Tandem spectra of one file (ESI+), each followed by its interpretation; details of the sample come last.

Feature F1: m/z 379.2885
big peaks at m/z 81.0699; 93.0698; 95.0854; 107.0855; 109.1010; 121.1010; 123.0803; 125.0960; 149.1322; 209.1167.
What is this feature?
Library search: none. Formula candidates: C20H43O4S+ 0.49. Small ions: 149.1322 C11H17+, 125.0960 C8H13O+, 123.0803 C8H11O+, 121.1010 C9H13+, 109.1010 C8H13+, 107.0855 C8H11+, 95.0854 C7H11+, 93.0698 C7H9+, 81.0699 C6H9+. Retention 5.4 min.

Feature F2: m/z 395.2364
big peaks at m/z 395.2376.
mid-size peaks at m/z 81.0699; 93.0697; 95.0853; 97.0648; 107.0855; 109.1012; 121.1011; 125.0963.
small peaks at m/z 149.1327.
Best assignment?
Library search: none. Formula candidates: C21H35N2O3S+ 0.27. Small ions: 149.1327 C11H17+, 125.0963 C8H13O+, 121.1011 C9H13+, 109.1012 C8H13+, 107.0855 C8H11+, 97.0648 C6H9O+, 95.0853 C7H11+, 93.0697 C7H9+, 81.0699 C6H9+. Retention 5.7 min.

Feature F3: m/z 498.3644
big peaks at m/z 185.1535 [C11H21O2+].
mid-size peaks at m/z 104.1067; 184.0725 [C9H12O4+•]; 185.0767.
small peaks at m/z 81.0700 [C6H9+]; 86.0964; 89.0597 [C4H9O2+]; 103.0753 [C5H11O2+]; 105.1102; 186.0779.
Best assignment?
Ion formula probably C24H52NO9+. A better scan would help confirm this. Retention 5.8 min.
Candidates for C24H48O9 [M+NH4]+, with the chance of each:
  CCCCCCCCCCOCCOCCOCCOCCOCCOCCOCC(=O)O: 43%
  other: 57%

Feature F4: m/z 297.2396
big peaks at m/z 297.2404 [C16H34NaO3+ precursor].
mid-size peaks at m/z 95.0854 [C7H11+]; 111.0801 [C7H11O+]; 121.1012 [C9H13+].
small peaks at m/z 81.0699 [C6H9+]; 83.0855 [C6H11+]; 107.0855 [C8H11+]; 109.1007 [C8H13+]; 113.0959 [C7H13O+]; 279.2314.
What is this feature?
Ion formula probably C16H34NaO3+. This ion alone may not settle the call. Retention 5.9 min.

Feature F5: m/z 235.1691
big peaks at m/z 235.1690 [C15H23O2+ precursor].
mid-size peaks at m/z 95.0854 [C7H11+]; 179.1062 [C11H15O2+ (loss of C4H8)]; 217.1947.
small peaks at m/z 81.0700 [C6H9+]; 107.0851 [C8H11+]; 119.0853 [C9H11+]; 121.1007 [C9H13+]; 133.1009 [C10H13+]; 147.1168 [C11H15+ (loss of C4H8O2)].
Which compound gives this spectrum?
[M+H]+ of C15H22O2; best candidate, uncertain: 3,5-Ditert-butyl-4-hydroxybenzaldehyde, CC(C)(C)c1cc(C=O)cc(C(C)(C)C)c1O. Retention 5.9 min.
Candidates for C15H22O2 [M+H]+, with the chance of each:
  3,5-Ditert-butyl-4-hydroxybenzaldehyde, CC(C)(C)c1cc(C=O)cc(C(C)(C)C)c1O: 66%
  3,5-Di-tert-butylsalicylaldehyde, CC(C)(C)c1cc(C=O)c(O)c(C(C)(C)C)c1: 7%
  other: 27%

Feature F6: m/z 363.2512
big peaks at m/z 213.1852 [C13H25O2+]; 363.2506 [C22H35O4+ precursor].
mid-size peaks at m/z 81.0700 [C6H9+]; 93.0696 [C7H9+]; 95.0854 [C7H11+]; 107.0852 [C8H11+]; 109.1011 [C8H13+]; 119.0855 [C9H11+]; 151.1114 [C10H15O+].
small peaks at m/z 147.1168 [C11H15+].
Identity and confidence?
Ion formula probably C22H35O4+. A better scan would help confirm this. Retention 5.9 min.

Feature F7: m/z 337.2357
big peaks at m/z 337.2355 [C20H33O4+ precursor].
mid-size peaks at m/z 95.0855 [C7H11+]; 109.1012 [C8H13+].
small peaks at m/z 81.0703 [C6H9+]; 93.0697 [C7H9+]; 107.0856 [C8H11+]; 123.0800 [C8H11O+]; 247.9831; 291.1967; 319.2275 [C20H31O3+ (loss of H2O)].
What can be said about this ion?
The ion is C20H33O4+. A better scan would help confirm this. Retention 6.1 min.

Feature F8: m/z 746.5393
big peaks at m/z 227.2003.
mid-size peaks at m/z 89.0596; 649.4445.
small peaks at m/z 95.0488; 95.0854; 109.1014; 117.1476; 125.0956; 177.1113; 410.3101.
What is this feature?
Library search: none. Formula: undetermined. Small ions: 125.0956 C8H13O+, 95.0854 C7H11+, 89.0596 C4H9O2+. Retention 6.2 min.

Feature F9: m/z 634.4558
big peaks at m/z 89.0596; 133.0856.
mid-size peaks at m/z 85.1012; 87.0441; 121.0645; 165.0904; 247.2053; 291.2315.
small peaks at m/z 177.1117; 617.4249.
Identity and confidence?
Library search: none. Formula: undetermined. Small ions: 133.0856 C6H13O3+, 121.0645 C8H9O+, 89.0596 C4H9O2+, 87.0441 C4H7O2+, 85.1012 C6H13+. Retention 6.3 min.

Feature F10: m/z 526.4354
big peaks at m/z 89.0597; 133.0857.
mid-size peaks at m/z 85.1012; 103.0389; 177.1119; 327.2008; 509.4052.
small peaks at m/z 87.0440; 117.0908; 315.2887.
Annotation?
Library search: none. Formula: undetermined. Small ions: 133.0857 C6H13O3+, 117.0908 C6H13O2+, 103.0389 C4H7O3+, 89.0597 C4H9O2+, 87.0440 C4H7O2+, 85.1012 C6H13+. Retention 6.6 min.

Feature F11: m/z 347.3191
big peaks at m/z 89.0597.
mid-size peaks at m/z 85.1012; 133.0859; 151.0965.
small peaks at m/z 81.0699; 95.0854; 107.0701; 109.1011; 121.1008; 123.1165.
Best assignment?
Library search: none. Formula: undetermined. Small ions: 133.0859 C6H13O3+, 121.1008 C9H13+, 109.1011 C8H13+, 107.0701 C4H11O3+, 95.0854 C7H11+, 89.0597 C4H9O2+, 85.1012 C6H13+, 81.0699 C6H9+. Retention 6.8 min.

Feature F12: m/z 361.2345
big peaks at m/z 361.2344 [C20H34NaO4+ precursor].
mid-size peaks at m/z 129.0180 [C5H5O4+]; 185.0806 [C9H13O4+].
small peaks at m/z 88.1190; 109.1013 [C8H13+]; 119.0850 [C9H11+]; 121.1011 [C9H13+]; 135.1169 [C10H15+]; 173.1325 [C13H17+].
Identity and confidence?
Ion formula probably C20H34NaO4+. A better scan would help confirm this. Retention 6.8 min.

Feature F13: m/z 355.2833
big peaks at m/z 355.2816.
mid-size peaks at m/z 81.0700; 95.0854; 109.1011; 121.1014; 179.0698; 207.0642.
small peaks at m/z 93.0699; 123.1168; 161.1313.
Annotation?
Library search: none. Formula: undetermined. Small ions: 123.1168 C9H15+, 121.1014 C9H13+, 109.1011 C8H13+, 95.0854 C7H11+, 93.0699 C7H9+, 81.0700 C6H9+. Retention 6.9 min.

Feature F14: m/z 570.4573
big peaks at m/z 89.0597 [C4H9O2+].
mid-size peaks at m/z 85.1012 [C6H13+]; 133.0857 [C6H13O3+]; 177.1119 [C8H17O4+].
small peaks at m/z 87.0441 [C4H7O2+]; 97.1011; 117.0908 [C6H13O2+]; 271.2623 [C17H35O2+]; 371.2272 [C16H35O9+]; 553.4299 [C29H61O9+ (loss of NH3)].
Identity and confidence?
Likely formula C29H60O9 ([M+NH4]+, ion C29H64NO9+). Retention 6.9 min.
Candidates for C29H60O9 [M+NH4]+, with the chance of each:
  CCCCCCCCCCCCCOCCOCCOCCOCCOCCOCCOCCOCCO: 24%
  CCCCCCCCCCCCOCCOCCOCCOCCOCCOCCOCCOCCOC: 4%
  CC(C)CCCCCCCCCCOCCOCCOCCOCCOCCOCCOCCOCCO: 3%
  other: 69%

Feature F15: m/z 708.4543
big peaks at m/z 89.0597 [C4H9O2+].
mid-size peaks at m/z 85.1011 [C6H13+]; 133.0857 [C6H13O3+]; 177.1120 [C8H17O4+]; 611.4709 [C32H67O10+ (loss of H3NO3S)]; 628.5002.
small peaks at m/z 87.0438 [C4H7O2+]; 97.1010 [C7H13+]; 285.2780 [C18H37O2+]; 329.3045 [C20H41O3+].
Identity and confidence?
[M+NH4]+ of C32H66O13S; a weak lead is CCCCCCCCCCCCCCOCCOCCOCCOCCOCCOCCOCCOCCOCCOS(=O)(=O)O or something close to it. Retention 7.0 min.
Candidates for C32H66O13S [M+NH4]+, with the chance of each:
  CCCCCCCCCCCCCCOCCOCCOCCOCCOCCOCCOCCOCCOCCOS(=O)(=O)O: 59%
  other: 41%

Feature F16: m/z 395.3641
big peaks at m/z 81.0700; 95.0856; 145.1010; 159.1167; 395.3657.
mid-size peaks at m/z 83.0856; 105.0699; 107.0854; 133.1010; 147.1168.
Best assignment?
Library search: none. Formula candidates: C24H47N2O2+ 0.34. Small ions: 159.1167 C12H15+, 147.1168 C11H15+, 145.1010 C11H13+, 133.1010 C10H13+, 107.0854 C8H11+, 105.0699 C8H9+, 95.0856 C7H11+, 83.0856 C6H11+, 81.0700 C6H9+. Retention 7.1 min.

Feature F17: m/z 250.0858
big peaks at m/z 232.0757 [C16H10NO+ (loss of H2O)].
mid-size peaks at m/z 105.0335 [C7H5O+]; 204.0806 [C15H10N+ (loss of CH2O2)]; 250.0861 [C16H12NO2+ precursor].
small peaks at m/z 104.0493; 177.0699; 203.0746; 222.0914 [C15H12NO+ (loss of CO)].
What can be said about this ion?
[M+H]+ of C16H11NO2; best candidate, uncertain: 2-Cyano-3,3-diphenylacrylic acid, N#CC(C(=O)O)=C(c1ccccc1)c1ccccc1. Retention 7.3 min.
Candidates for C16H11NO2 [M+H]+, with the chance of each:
  2-Cyano-3,3-diphenylacrylic acid, N#CC(C(=O)O)=C(c1ccccc1)c1ccccc1: 68%
  other: 32%

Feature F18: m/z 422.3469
big peaks at m/z 87.0441 [C4H7O2+]; 89.0597.
mid-size peaks at m/z 85.1012 [C6H13+]; 133.0857.
small peaks at m/z 75.8981; 85.1063; 195.1228 [C8H19O5+]; 364.3687; 405.3574.
What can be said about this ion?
Likely formula C22H44O6 ([M+NH4]+, ion C22H48NO6+). Retention 7.3 min.
Candidates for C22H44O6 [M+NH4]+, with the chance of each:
  2-[2-[2-(2-dodecoxyethoxy)ethoxy]ethoxy]ethyl acetate, CCCCCCCCCCCCOCCOCCOCCOCCOC(C)=O: 23%
  methyl 3-[2-[2-(2-dodecoxyethoxy)ethoxy]ethoxy]propanoate, CCCCCCCCCCCCOCCOCCOCCOCCC(=O)OC: 14%
  other: 63%

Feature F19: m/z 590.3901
big peaks at m/z 89.0598 [C4H9O2+]; 493.4097 [C27H57O7+ (loss of H3NO3S)].
mid-size peaks at m/z 85.1012 [C6H13+]; 133.0859 [C6H13O3+]; 177.1126 [C8H17O4+]; 283.1749 [C12H27O7+]; 299.2946 [C19H39O2+]; 313.2750 [C22H35N+•].
small peaks at m/z 97.1012 [C7H13+]; 198.1094.
What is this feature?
Ion formula probably C27H60NO10S+. Retention 7.4 min.
Candidates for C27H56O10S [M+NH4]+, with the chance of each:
  CCCCCCCCCCCCCCCOCCOCCOCCOCCOCCOCCOS(=O)(=O)O: 49%
  other: 51%

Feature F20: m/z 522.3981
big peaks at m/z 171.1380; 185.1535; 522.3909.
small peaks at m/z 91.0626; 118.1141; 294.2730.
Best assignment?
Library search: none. Formula candidates: C27H56NO8+ 0.20. Small ions: 171.1380 C10H19O2+. Retention 7.6 min.

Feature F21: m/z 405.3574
big peaks at m/z 89.0597.
mid-size peaks at m/z 85.1012 [C6H13+]; 133.0858; 195.1224 [C8H19O5+].
small peaks at m/z 83.0855; 97.1011; 107.0701 [C4H11O3+]; 151.0963; 177.1118; 405.3570 [C23H49O5+ precursor].
Which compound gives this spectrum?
[M+H]+ of C23H48O5; a weak lead is 2-[2-[2-(2-pentadecoxyethoxy)ethoxy]ethoxy]ethanol, CCCCCCCCCCCCCCCOCCOCCOCCOCCO or something close to it. Retention 7.6 min.
Candidates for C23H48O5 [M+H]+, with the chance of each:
  2-[2-[2-(2-pentadecoxyethoxy)ethoxy]ethoxy]ethanol, CCCCCCCCCCCCCCCOCCOCCOCCOCCO: 70%
  other: 30%

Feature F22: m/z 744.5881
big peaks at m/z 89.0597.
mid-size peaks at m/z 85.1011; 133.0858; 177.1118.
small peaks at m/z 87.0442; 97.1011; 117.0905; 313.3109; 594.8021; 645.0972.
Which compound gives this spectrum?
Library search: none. Formula: undetermined. Small ions: 133.0858 C6H13O3+, 117.0905 C6H13O2+, 97.1011 C7H13+, 89.0597 C4H9O2+, 87.0442 C4H7O2+, 85.1011 C6H13+. Retention 7.8 min.

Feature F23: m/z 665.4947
big peaks at m/z 665.4971 [C37H70NaO8+ precursor].
mid-size peaks at m/z 353.2304 [C18H34NaO5+]; 409.2556 [C21H38NaO6+].
small peaks at m/z 80.0618; 109.1021; 209.0785 [C9H14NaO4+]; 401.1866; 445.8315.
Identity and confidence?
Ion formula probably C37H70NaO8+. Retention 8.0 min.

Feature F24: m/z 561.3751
big peaks at m/z 561.3752 [C31H54NaO7+ precursor].
mid-size peaks at m/z 249.1098 [C12H18NaO4+]; 305.1357 [C15H22NaO5+].
small peaks at m/z 89.0594; 91.9006; 95.0847; 227.1267; 233.1141; 313.2729 [C19H37O3+]; 495.7380.
Identity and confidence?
Ion formula probably C31H54NaO7+. Retention 8.0 min.

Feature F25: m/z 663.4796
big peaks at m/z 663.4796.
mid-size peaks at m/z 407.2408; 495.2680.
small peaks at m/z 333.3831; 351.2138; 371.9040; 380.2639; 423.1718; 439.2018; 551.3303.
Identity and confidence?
The ion is C37H68NaO8+. A better scan would help confirm this. Retention 8.2 min.

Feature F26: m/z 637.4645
big peaks at m/z 637.4641 [C35H66NaO8+ precursor].
mid-size peaks at m/z 381.2245 [C19H34NaO6+]; 477.3547 [C27H50NaO5+].
small peaks at m/z 83.0855 [C6H11+]; 95.0857 [C7H11+]; 97.1010 [C7H13+]; 107.0857 [C8H11+]; 125.0958 [C8H13O+]; 455.3723 [C27H51O5+]; 591.7468.
Annotation?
Ion formula probably C35H66NaO8+. Retention 8.2 min.

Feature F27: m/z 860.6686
big peaks at m/z 89.0597 [C4H9O2+].
mid-size peaks at m/z 85.1012 [C6H13+]; 87.0439 [C4H7O2+]; 133.0858 [C6H13O3+]; 177.1118 [C8H17O4+].
small peaks at m/z 83.0855 [C6H11+]; 97.1011 [C7H13+]; 117.0909 [C6H13O2+]; 341.3393; 843.6332.
Identity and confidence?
[M+NH4]+ of C44H90O14; a weak lead is CCCCCCCCCCCCCCCCCCOCCOCCOCCOCCOCCOCCOCCOCCOCCOCCOCCOCCOCCO or something close to it. Retention 8.3 min.
Candidates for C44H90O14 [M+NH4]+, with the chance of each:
  CCCCCCCCCCCCCCCCCCOCCOCCOCCOCCOCCOCCOCCOCCOCCOCCOCCOCCOCCO: 60%
  other: 40%

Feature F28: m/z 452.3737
big peaks at m/z 111.0440 [C6H7O2+]; 161.0959 [C11H13O+].
mid-size peaks at m/z 97.0284 [C5H5O2+]; 105.0697 [C8H9+]; 107.0856 [C8H11+]; 133.1009 [C10H13+]; 179.1064 [C11H15O2+].
small peaks at m/z 81.0699 [C6H9+]; 93.0698 [C7H9+]; 143.0854 [C11H11+].
What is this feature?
Ion formula probably C27H50NO4+. Retention 8.4 min.

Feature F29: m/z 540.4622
big peaks at m/z 109.0647 [C7H9O+]; 151.0752 [C9H11O2+].
mid-size peaks at m/z 81.0701 [C6H9+]; 97.0646 [C6H9O+]; 119.0852 [C9H11+]; 121.1011 [C9H13+]; 139.0752 [C8H11O2+]; 145.1010 [C11H13+]; 163.1113 [C11H15O+]; 221.1539 [C14H21O2+].
Best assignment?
Ion formula probably C32H62NO5+. A better scan would help confirm this. Retention 8.7 min.

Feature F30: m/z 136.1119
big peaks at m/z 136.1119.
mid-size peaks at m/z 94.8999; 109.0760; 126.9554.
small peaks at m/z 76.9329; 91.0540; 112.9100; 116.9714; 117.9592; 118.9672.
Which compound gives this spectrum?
Ion formula probably C9H14N+. Retention 9.7 min.

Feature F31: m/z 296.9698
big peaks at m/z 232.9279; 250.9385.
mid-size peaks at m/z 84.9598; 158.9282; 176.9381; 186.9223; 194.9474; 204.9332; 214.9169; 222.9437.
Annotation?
Reads as inorganic or metal-containing ion. Retention 9.8 min.

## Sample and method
Organism listed for the study: Homo sapiens
Mass spectrometer: Q Exactive
Setting: house
Material: surface swab
Extract: ethanol
Study: Homechem LCMS data
Repository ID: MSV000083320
